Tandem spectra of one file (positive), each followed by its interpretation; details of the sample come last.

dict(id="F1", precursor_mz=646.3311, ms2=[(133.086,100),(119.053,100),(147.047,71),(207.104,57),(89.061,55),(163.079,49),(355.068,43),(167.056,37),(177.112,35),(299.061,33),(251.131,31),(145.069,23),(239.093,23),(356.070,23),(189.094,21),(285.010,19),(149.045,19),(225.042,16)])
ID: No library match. No formula scored well. Low-mass fragments fit 89.061 C4H9O2+. Often a marker: 89.061 (polyethylene glycol unit); isomers are possible. Eluted at 7.6 min.

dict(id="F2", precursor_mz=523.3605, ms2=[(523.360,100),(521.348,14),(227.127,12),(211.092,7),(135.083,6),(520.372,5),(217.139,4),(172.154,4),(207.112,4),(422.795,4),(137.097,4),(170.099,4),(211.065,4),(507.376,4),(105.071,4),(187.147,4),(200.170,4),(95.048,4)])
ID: Composition C28H52NaO7+; not identified further. A better scan would help confirm this. Eluted at 7.7 min.

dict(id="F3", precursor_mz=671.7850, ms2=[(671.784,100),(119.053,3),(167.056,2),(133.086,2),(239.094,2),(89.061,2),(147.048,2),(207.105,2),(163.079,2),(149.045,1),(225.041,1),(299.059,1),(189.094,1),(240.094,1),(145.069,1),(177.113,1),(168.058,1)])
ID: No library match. No formula scored well. Low-mass fragments fit 89.061 C4H9O2+. Often a marker: 89.061 (polyethylene glycol unit); isomers are possible. Eluted at 9.1 min.

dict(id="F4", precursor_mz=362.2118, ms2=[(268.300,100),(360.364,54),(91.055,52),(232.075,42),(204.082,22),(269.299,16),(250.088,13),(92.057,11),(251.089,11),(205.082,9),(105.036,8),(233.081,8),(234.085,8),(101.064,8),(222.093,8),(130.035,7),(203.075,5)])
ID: Tentative composition C24H28NO2+. This ion alone may not settle the call. Some main peaks are unassigned, so the spectrum may be mixed. Eluted at 7.3 min.

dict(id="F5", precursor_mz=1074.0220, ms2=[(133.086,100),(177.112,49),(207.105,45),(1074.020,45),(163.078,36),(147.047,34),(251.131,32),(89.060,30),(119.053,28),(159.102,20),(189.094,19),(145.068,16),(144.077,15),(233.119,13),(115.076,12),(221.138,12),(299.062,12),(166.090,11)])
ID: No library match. No formula scored well. Low-mass fragments fit 115.076 C6H11O2+, 89.060 C4H9O2+. Often a marker: 89.060 (polyethylene glycol unit); isomers are possible. Eluted at 9.7 min.

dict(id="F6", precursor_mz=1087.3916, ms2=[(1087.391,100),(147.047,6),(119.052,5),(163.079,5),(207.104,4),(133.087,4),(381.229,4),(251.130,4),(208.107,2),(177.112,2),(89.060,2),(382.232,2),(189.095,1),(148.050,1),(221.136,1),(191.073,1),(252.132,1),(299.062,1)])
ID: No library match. No formula scored well. Low-mass fragments fit 89.060 C4H9O2+. Often a marker: 89.060 (polyethylene glycol unit); isomers are possible. Eluted at 9.2 min.

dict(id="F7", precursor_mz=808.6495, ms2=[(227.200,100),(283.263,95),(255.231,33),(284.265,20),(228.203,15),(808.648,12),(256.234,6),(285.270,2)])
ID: [M+NH4]+ of C44H86O11; a weak lead is CCCCCCCCCCCCCCCC(=O)OCCOCCOCCOCCOCCOCCOCCOCCOC(=O)CCCCCCCCCCC or something close to it. Class: Glycerolipids. A better scan would help confirm this. (p = 0.51). Eluted at 9.6 min.
Structure candidates for C44H86O11 [M+NH4]+, most likely first: CCCCCCCCCCCCCCCC(=O)OCCOCCOCCOCCOCCOCCOCCOCCOC(=O)CCCCCCCCCCC: 51%; CCCCCCCCCCCCCCCCCC(=O)OCCOCCOCCOCCOCCOCCOCCOCCOC(=O)CCCCCCCCC: 3%; none of these: 46%
Annotated peaks: 227.200 C14H27O2+; 255.231 C16H31O2+; 283.263 C18H35O2+; 808.648 C44H90NO11+ (precursor)

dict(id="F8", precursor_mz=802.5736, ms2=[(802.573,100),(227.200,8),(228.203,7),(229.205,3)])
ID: Tentative composition C42H82NaO12+. What was isolated is the M+1 isotope of that ion. Eluted at 8.8 min.

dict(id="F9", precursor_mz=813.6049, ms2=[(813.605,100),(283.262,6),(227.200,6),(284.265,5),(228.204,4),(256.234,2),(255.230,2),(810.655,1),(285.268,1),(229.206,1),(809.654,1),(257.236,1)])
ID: Tentative composition C44H86NaO11+. This ion alone may not settle the call. Eluted at 9.6 min.

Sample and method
Organism: Homo sapiens
Acquired on: maXis
Preparation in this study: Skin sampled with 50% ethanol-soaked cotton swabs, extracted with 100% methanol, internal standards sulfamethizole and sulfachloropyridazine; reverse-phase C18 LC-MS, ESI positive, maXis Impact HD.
Run details: material: hand skin swab; method: reverse phase C18, ESI positive, maXis Impact HD; side: Right; extract: methanol 100%; treatment: immunosuppressant therapy after organ transplant; time: clinic visit; clinical group: transplant recipients, chronic illness
Data set: ImmunosuppressantStudy Skin mzXML PUBLIC
